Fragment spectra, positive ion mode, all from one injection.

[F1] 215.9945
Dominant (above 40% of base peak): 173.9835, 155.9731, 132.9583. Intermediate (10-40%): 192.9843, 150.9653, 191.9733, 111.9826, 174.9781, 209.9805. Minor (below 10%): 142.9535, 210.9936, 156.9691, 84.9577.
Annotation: Likely inorganic or metal-containing ion. Estimated probability 0.80. Eluted at 1.5 min.

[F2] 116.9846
Dominant (above 40% of base peak): 98.9753 [C3ClN2+ loss of H2O]. Intermediate (10-40%): 116.9863. Minor (below 10%): 94.0394, 98.9528, 88.0724.
Annotation: Tentative composition C3H2ClN2O+. Estimated probability 0.64. Eluted at 1.5 min.

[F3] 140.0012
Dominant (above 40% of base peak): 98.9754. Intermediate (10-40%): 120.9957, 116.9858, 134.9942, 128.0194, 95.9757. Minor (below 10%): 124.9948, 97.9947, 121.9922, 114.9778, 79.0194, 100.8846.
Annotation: Likely inorganic or metal-containing ion. Estimated probability 0.80. Eluted at 1.6 min.

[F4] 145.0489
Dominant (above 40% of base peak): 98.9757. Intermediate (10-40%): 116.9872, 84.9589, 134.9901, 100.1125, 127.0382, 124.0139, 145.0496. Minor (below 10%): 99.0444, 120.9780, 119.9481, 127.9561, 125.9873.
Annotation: Likely inorganic or metal-containing ion. Estimated probability 0.80. Eluted at 1.6 min.

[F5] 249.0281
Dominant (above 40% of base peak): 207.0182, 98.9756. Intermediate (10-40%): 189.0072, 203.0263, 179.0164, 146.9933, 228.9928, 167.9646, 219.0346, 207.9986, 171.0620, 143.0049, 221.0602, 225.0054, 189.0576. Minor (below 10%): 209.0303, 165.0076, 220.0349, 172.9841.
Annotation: Precursor loses C2H2O to 207.0182, C2H4O2 to 189.0072. Formula candidates: C5H15O7P2+ (score 0.30, explains 41%). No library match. Eluted at 1.7 min.

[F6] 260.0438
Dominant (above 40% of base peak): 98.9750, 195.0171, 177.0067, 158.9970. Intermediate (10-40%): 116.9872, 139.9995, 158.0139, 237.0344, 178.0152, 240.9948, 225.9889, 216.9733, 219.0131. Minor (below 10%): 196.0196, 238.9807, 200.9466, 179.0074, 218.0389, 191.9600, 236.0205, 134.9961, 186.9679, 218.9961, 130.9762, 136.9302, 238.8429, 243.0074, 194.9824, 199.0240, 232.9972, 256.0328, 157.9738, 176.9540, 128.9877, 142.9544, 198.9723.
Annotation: Reads as calcium adduct ion (CaC8H14NO6+). Estimated probability 0.95. Eluted at 1.7 min.

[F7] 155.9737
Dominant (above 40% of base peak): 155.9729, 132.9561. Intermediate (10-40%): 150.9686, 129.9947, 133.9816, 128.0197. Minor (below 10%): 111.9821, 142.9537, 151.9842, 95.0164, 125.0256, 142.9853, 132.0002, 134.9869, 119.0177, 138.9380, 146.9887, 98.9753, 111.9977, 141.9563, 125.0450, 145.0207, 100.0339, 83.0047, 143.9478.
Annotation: Likely inorganic or metal-containing ion. This scan alone may not settle the call. Estimated probability 0.78. Eluted at 1.8 min.

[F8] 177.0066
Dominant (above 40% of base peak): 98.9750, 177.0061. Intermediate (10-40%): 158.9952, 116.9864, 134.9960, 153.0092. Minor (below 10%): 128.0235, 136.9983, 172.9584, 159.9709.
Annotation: Likely inorganic or metal-containing ion. Estimated probability 0.80. Eluted at 1.8 min.

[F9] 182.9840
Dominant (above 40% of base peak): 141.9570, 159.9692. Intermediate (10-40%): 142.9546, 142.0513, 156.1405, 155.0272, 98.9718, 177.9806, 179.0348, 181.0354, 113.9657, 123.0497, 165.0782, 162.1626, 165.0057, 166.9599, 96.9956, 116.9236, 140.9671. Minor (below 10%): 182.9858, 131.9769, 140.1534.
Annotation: Likely inorganic or metal-containing ion. This scan alone may not settle the call. Estimated probability 0.78. Eluted at 1.8 min.

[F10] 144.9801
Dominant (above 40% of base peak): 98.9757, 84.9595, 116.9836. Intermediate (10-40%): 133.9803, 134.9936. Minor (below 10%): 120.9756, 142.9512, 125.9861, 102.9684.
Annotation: Likely inorganic or metal-containing ion. Estimated probability 0.80. Eluted at 1.8 min.

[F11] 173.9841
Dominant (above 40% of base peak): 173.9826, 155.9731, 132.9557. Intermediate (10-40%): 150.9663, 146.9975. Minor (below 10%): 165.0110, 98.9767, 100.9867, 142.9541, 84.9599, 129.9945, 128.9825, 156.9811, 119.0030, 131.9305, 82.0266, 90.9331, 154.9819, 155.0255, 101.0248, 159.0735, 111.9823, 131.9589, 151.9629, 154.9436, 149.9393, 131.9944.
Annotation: Likely inorganic or metal-containing ion. Estimated probability 0.80. Eluted at 1.9 min.

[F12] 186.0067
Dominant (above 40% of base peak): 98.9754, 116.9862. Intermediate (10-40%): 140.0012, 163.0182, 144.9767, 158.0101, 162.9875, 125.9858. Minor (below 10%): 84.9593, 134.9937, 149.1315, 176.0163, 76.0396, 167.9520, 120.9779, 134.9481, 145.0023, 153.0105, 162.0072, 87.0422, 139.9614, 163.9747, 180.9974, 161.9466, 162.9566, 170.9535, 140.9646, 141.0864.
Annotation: Reads as calcium adduct ion (CaC6H7N2ONa+). Estimated probability 0.91. Eluted at 2.0 min.

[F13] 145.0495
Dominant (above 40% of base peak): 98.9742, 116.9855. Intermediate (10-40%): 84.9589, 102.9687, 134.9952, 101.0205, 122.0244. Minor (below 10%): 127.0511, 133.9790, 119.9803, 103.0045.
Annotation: Likely inorganic or metal-containing ion. This scan alone may not settle the call. Estimated probability 0.67. Eluted at 2.0 min.

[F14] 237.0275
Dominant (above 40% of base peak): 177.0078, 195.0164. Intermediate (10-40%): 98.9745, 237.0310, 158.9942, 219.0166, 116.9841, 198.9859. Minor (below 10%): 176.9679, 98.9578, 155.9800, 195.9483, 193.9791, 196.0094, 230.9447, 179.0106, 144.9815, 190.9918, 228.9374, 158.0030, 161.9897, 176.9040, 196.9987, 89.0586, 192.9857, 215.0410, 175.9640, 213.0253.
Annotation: Likely metal adduct ion. This scan alone may not settle the call. Estimated probability 0.80. Eluted at 2.0 min.

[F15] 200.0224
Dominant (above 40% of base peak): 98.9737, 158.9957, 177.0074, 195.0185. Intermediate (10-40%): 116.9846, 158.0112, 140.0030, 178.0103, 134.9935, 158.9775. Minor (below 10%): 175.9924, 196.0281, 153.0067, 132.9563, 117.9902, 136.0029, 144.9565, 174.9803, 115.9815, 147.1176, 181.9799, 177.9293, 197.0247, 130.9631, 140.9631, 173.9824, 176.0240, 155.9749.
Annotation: Reads as calcium adduct ion (CaC6H10NO4+). Estimated probability 0.97. Eluted at 2.0 min.

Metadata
Instrument: maXis
Run type: pooled QC
Dataset: CalTech murine model autism study
Keywords: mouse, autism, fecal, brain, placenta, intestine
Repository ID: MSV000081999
